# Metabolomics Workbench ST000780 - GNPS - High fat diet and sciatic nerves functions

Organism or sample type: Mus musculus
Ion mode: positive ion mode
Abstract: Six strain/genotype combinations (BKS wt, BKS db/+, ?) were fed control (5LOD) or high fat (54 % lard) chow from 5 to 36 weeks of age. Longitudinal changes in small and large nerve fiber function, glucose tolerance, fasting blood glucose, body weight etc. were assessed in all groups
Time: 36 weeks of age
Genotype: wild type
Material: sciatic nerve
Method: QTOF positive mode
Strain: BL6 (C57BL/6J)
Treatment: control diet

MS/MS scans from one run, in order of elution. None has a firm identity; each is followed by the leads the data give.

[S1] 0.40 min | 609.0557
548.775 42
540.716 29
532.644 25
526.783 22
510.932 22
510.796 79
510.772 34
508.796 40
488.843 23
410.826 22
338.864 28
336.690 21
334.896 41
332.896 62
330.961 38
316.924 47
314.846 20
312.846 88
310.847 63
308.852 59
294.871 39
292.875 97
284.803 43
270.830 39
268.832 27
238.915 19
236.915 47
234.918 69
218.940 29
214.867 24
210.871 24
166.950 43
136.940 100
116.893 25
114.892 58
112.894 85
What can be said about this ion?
Reads as inorganic or metal-containing ion. (p = 0.80)

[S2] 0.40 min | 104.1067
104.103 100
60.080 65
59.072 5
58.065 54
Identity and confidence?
Mass differences fit C2H6O to 58.065. Formula candidates: C5H14NO+, score 0.62. Under C5H14NO+: fragments: 60.080 C3H10N+, 58.065 C3H8N+. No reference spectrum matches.

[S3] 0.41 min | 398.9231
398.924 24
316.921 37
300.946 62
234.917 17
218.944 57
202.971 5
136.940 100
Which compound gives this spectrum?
Reads as inorganic or metal-containing ion. (p = 0.80)
